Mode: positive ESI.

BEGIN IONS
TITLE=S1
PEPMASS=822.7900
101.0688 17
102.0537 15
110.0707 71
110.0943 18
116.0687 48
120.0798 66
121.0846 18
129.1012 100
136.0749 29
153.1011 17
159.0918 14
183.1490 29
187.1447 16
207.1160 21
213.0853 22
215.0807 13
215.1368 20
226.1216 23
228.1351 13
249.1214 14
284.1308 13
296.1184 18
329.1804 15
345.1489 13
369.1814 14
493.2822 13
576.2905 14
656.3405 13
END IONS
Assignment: Fragments with one fitting formula: 116.0687 C5H10NO2+, 102.0537 C4H8NO2+. Formula: undetermined. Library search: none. tR 6.9 min.

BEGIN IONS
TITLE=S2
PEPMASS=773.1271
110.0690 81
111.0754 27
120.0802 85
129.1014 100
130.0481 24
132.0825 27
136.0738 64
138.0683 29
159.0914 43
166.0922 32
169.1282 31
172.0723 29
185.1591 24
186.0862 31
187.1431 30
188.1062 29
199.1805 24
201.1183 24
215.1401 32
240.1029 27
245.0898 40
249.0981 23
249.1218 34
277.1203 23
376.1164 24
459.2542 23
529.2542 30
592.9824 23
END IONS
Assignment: Fragments with one fitting formula: 120.0802 C8H10N+. Formula: undetermined. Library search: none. tR 7.0 min.

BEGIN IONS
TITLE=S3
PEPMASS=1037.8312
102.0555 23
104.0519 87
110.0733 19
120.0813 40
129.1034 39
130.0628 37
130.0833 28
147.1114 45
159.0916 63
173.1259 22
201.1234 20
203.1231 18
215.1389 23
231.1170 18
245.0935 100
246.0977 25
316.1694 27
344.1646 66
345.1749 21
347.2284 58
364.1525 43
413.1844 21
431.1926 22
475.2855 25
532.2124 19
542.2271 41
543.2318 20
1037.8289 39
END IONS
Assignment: Fragments with one fitting formula: 147.1114 C6H15N2O2+, 120.0813 C8H10N+, 102.0555 C4H8NO2+. Formula: undetermined. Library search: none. tR 7.0 min.

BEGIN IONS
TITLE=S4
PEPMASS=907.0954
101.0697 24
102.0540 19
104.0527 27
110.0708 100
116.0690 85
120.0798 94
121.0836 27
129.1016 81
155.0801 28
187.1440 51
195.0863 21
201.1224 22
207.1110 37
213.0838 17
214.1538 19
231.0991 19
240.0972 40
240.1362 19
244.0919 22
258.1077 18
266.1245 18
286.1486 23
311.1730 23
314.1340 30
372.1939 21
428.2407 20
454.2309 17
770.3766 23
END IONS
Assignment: Fragments with one fitting formula: 116.0690 C5H10NO2+, 102.0540 C4H8NO2+, 101.0697 C4H9N2O+. Formula: undetermined. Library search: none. tR 6.9 min.

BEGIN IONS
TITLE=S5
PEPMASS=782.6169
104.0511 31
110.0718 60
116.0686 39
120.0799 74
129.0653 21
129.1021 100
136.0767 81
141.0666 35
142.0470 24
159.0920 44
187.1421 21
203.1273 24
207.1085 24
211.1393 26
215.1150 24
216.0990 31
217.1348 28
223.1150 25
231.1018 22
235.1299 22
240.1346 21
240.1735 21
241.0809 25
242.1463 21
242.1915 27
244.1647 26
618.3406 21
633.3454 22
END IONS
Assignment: Fragments with one fitting formula: 120.0799 C8H10N+. Formula: undetermined. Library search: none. tR 7.0 min.

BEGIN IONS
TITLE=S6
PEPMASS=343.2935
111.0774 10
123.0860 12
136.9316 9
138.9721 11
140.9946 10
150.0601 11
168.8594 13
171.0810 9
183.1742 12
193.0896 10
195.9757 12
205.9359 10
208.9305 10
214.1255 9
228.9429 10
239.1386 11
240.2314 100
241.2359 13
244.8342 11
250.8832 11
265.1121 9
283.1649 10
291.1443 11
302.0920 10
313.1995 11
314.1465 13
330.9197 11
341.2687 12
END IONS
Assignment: Ion formula probably C19H39N2O3+. Some main peaks are unassigned, so the spectrum may be mixed. tR 6.9 min.

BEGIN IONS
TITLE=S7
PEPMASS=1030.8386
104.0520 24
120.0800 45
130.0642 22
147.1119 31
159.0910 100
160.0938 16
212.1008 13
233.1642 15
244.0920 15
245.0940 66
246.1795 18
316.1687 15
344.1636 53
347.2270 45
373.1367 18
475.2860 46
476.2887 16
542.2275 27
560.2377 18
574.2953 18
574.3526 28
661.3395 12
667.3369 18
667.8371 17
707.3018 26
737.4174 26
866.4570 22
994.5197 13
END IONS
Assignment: Fragments with one fitting formula: 130.0642 C9H8N+, 120.0800 C8H10N+. Formula: undetermined. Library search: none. tR 7.0 min.

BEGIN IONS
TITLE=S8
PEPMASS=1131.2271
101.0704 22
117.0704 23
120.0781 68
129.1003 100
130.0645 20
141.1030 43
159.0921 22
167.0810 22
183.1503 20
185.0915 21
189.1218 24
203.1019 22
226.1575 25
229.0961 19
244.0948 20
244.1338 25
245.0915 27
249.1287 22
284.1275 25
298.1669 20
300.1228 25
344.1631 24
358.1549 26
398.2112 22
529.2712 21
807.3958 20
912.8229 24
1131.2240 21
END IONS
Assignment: Fragments with one fitting formula: 130.0645 C9H8N+, 117.0704 C9H9+, 101.0704 C4H9N2O+. Formula: undetermined. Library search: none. tR 6.7 min.

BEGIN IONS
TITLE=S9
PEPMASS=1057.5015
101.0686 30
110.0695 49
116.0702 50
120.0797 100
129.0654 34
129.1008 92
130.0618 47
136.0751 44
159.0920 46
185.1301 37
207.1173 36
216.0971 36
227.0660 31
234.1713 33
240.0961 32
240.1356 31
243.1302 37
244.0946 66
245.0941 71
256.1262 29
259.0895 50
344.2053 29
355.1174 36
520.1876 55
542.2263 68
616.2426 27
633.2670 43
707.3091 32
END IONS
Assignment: Fragments with one fitting formula: 116.0702 C5H10NO2+. Formula: undetermined. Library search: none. tR 6.9 min.

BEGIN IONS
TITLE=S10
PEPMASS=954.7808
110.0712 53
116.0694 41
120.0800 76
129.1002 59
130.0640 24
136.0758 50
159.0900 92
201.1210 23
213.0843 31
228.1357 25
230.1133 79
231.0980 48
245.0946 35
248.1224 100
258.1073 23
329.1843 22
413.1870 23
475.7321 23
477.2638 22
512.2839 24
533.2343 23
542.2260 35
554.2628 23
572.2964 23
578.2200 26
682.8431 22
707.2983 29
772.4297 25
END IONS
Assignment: Fragments with one fitting formula: 120.0800 C8H10N+, 116.0694 C5H10NO2+. Formula: undetermined. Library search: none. tR 6.9 min.

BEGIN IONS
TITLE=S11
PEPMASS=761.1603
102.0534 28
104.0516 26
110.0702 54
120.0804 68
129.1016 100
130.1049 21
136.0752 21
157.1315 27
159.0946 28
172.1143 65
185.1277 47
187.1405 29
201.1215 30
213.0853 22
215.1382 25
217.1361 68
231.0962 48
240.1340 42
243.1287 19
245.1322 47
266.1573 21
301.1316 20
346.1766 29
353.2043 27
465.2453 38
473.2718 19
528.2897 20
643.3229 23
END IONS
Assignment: Fragments with one fitting formula: 120.0804 C8H10N+, 102.0534 C4H8NO2+. Formula: undetermined. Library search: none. tR 6.6 min.

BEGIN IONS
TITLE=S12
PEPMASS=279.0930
103.0492 6
105.0708 6
120.9059 7
129.0714 7
140.9947 7
153.0687 7
153.9814 6
154.0727 8
156.0852 7
165.0053 6
172.9817 7
173.0506 10
177.0206 8
183.9097 6
190.9577 12
195.9563 7
196.9509 8
201.0456 100 C12H10OP+ loss of C6H6
202.0488 16
205.1352 7
213.0942 7
215.9532 7
219.0560 41
220.0560 15
220.0886 7
223.0236 6
266.1554 7
279.0939 78 C18H16OP+ precursor
END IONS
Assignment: Tentatively Triphenylphosphine oxide, O=P(c1ccccc1)(c1ccccc1)c1ccccc1 (C18H15OP, [M+H]+). (p = 0.58). tR 6.7 min.
Ranked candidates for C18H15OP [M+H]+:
- Triphenylphosphine oxide, O=P(c1ccccc1)(c1ccccc1)c1ccccc1 (58%)
- not listed (42%)

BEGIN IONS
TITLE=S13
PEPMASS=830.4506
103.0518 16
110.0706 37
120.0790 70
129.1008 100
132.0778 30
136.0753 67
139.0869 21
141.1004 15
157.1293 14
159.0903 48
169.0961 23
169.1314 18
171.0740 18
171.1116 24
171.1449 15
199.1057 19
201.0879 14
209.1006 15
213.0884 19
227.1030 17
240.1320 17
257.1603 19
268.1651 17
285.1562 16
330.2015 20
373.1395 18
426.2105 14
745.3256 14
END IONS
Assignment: Fragments with one fitting formula: 139.0869 C7H11N2O+. Formula: undetermined. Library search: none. tR 7.2 min.

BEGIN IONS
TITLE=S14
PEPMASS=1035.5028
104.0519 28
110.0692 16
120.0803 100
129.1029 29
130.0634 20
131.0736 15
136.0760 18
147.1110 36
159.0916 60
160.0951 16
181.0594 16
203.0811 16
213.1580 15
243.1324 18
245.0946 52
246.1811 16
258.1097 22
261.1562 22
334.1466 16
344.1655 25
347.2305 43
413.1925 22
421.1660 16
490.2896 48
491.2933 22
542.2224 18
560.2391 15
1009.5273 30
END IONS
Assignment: Fragments with one fitting formula: 147.1110 C6H15N2O2+, 136.0760 C8H10NO+, 129.1029 C6H13N2O+, 120.0803 C8H10N+. Formula: undetermined. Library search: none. tR 7.1 min.

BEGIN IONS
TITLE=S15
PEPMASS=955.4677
102.0543 20 C4H8NO2+
104.0501 38 C7H6N+
110.0705 26 C5H8N3+
120.0806 100 C8H10N+
129.1022 81 C6H13N2O+
130.0664 20
136.0755 45 C8H10NO+
141.1056 31
159.0906 48 C10H11N2+
171.1107 21
173.1269 23 C8H17N2O2+
183.1080 24
200.1380 25 C9H18N3O2+
201.1193 28
202.0823 23
212.1348 20 C5H18N5O4+
213.0877 31
216.0970 25
227.0714 22
235.1501 22 C7H19N6O3+
312.1872 24 C10H26N5O6+
316.1650 24 C17H22N3O3+
344.1696 20
358.1512 20
431.1884 28
544.2252 23
671.3448 23
904.5211 21
END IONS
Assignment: Ion formula probably C53H63N8O9+. (p = 0.54). tR 6.7 min.

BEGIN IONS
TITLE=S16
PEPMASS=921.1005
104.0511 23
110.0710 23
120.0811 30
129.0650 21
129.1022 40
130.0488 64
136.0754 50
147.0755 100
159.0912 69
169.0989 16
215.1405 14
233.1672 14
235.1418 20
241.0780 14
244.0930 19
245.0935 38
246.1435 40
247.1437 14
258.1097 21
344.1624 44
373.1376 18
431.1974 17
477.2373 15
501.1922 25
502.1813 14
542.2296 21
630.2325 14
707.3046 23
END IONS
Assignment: Fragments with one fitting formula: 120.0811 C8H10N+. Formula: undetermined. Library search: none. tR 6.9 min.

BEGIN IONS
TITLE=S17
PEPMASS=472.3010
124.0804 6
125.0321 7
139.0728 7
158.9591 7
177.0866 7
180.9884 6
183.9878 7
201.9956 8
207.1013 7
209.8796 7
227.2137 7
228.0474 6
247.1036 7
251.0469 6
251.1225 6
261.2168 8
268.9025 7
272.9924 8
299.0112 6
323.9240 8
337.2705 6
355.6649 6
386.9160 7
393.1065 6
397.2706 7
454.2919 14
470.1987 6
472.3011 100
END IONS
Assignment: [M+Na]+ of C26H43NO5; a weak lead is glycodeoxycholic acid, CC(CCC(=O)NCC(=O)O)C1CCC2C3CCC4CC(O)CCC4(C)C3CC(O)C12C or something close to it. tR 7.0 min.

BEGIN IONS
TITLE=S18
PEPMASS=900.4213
101.0691 19
102.0542 21 C4H8NO2+
110.0691 25
114.0542 23 C5H8NO2+
120.0799 100 C8H10N+
129.1017 95 C6H13N2O+
130.0623 20
130.1064 25
136.0761 32 C8H10NO+
159.0905 27 C10H11N2+
169.0945 20
183.1116 20 C9H15N2O2+
185.0894 20
197.1269 23 C10H17N2O2+
199.1077 24 C9H15N2O3+
201.1202 22
213.0858 19
217.1340 31 C13H17N2O+
227.1016 39
229.0822 33
234.1464 21
235.1067 19 C12H15N2O3+
240.1330 18 C11H18N3O3+
244.0923 45
298.1748 18
312.1554 18
357.1391 28
742.3989 23
END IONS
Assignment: Ion formula probably C45H58N9O11+. (p = 0.52). tR 6.8 min.

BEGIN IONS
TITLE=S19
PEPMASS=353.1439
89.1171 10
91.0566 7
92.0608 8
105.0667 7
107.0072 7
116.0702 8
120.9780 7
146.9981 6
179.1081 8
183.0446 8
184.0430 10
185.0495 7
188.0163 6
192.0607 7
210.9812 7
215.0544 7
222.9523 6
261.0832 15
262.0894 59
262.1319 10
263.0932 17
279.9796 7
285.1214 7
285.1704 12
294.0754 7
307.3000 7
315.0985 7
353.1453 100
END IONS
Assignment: Composition C25H22P+; not identified further. A better scan would help confirm this. tR 6.6 min.

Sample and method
Source: Homo sapiens
MS platform: maXis
Method: aqueous extract, maXis
Material: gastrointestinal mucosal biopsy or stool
Title: Human dataset
Accession: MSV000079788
